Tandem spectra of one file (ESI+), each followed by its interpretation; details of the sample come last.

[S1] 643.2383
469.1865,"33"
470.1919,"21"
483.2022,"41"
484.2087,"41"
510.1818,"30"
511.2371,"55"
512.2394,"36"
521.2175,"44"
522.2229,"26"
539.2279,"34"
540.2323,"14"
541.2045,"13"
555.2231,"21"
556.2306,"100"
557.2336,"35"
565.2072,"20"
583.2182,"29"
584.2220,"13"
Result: C34H35N4O9+; most likely C34H34N4O9 as [M+H]+. No structure assigned. Confidence 0.81. RT 1122 s.
Annotated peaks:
- 469.1865 = C27H25N4O4+
- 470.1919 = C24H28N3O7+
- 483.2022 = C28H27N4O4+
- 512.2394 = C30H32N4O4+•
- 521.2175 = C31H29N4O4+
- 522.2229 = C28H32N3O7+
- 541.2045 = C27H31N3O9+•
- 555.2231 = C31H31N4O6+ (loss of C3H4O3)
- 556.2306 = C33H34NO7+ (loss of CHN3O2)
- 565.2072 = C32H29N4O6+ (loss of C2H6O3)
- 583.2182 = C32H31N4O7+ (loss of C2H4O2)

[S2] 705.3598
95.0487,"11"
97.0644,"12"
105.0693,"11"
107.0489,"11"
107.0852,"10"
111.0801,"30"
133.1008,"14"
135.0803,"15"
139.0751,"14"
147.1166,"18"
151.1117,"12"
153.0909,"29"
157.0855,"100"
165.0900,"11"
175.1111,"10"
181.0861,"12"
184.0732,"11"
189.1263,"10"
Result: By mass alone: 157.0855 C8H13O3+, 153.0909 C9H13O2+, 151.1117 C10H15O+, 147.1166 C11H15+, 139.0751 C8H11O2+, 135.0803 C9H11O+, 133.1008 C10H13+, 111.0801 C7H11O+, 107.0852 C8H11+, 107.0489 C7H7O+, 105.0693 C8H9+, 97.0644 C6H9O+, 95.0487 C6H7O+. RT 1105 s.

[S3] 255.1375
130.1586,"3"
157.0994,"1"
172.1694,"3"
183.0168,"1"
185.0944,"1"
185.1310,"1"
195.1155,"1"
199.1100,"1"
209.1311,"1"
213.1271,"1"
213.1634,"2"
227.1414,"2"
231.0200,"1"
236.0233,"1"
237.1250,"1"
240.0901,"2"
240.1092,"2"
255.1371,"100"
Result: Tentative composition C17H19O2+. A better scan would help confirm this. RT 1141 s.

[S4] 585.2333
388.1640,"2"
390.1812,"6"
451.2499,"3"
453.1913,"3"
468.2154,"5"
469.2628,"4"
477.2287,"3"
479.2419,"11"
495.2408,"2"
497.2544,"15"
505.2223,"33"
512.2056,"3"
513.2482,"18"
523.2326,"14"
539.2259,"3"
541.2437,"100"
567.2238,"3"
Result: C32H33N4O7+; most likely C32H32N4O7 as [M+H]+. No structure assigned. Confidence 0.83. RT 1104 s.
Annotated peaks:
- 390.1812 = C23H24N3O3+
- 468.2154 = C30H30NO4+
- 479.2419 = C30H31N4O2+
- 497.2544 = C30H33N4O3+ (loss of C2O4)
- 513.2482 = C30H33N4O4+ (loss of C2O3)
- 523.2326 = C31H31N4O4+ (loss of CH2O3)
- 541.2437 = C31H33N4O5+ (loss of CO2)

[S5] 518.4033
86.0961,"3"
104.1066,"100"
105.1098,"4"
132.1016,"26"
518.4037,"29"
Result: [M+H]+ of C28H55NO7; a weak lead is LDGCC 18:0, CCCCCCCCCCCCCCCCCC(=O)OCC(O)COC(OCC[N+](C)(C)C)C(=O)[O-] or something close to it. Confidence 0.61. RT 1118 s.
Ranked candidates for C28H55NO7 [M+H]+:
- 61% LDGCC 18:0, CCCCCCCCCCCCCCCCCC(=O)OCC(O)COC(OCC[N+](C)(C)C)C(=O)[O-]
- 39% not listed
Annotated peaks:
- 104.1066 = C5H14NO+
- 132.1016 = C6H14NO2+
- 518.4037 = precursor

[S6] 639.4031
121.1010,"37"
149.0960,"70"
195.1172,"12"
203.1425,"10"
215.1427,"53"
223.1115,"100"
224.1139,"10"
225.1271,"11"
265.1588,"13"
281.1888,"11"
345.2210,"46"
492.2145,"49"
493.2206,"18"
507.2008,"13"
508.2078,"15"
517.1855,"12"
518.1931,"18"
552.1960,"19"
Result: Tentative composition C42H55O5+. Confidence 0.63. RT 1116 s.
Annotated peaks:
- 121.1010 = C9H13+
- 149.0960 = C10H13O+
- 195.1172 = C15H15+
- 203.1425 = C14H19O+
- 215.1427 = C15H19O+
- 223.1115 = C16H15O+
- 225.1271 = C16H17O+
- 265.1588 = C19H21O+
- 281.1888 = C20H25O+
- 345.2210 = C25H29O+

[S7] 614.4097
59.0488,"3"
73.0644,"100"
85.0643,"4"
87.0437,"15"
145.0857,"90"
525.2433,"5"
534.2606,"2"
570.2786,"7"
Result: C29H60NO12+; most likely C29H56O12 as [M+NH4]+. No structure assigned. Confidence 0.78. RT 1118 s.
Annotated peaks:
- 73.0644 = C4H9O+
- 87.0437 = C4H7O2+
- 145.0857 = C7H13O3+

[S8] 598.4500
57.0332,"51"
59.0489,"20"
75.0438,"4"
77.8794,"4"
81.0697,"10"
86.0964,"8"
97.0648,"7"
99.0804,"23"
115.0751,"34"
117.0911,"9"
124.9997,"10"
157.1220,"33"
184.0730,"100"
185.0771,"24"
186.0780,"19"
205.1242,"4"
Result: By mass alone: 157.1220 C9H17O2+, 117.0911 C6H13O2+, 115.0751 C6H11O2+, 99.0804 C6H11O+, 97.0648 C6H9O+, 86.0964 C5H12N+, 81.0697 C6H9+, 59.0489 C3H7O+, 57.0332 C3H5O+. RT 1114 s.

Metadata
Source given for the study: environmental samples
Acquired on: Q Exactive
Preparation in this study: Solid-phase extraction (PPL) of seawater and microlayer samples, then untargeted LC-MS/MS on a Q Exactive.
Material: dissolved organic matter
Setting: seaspray mesocosm
Extract: solid-phase extraction (PPL)
Data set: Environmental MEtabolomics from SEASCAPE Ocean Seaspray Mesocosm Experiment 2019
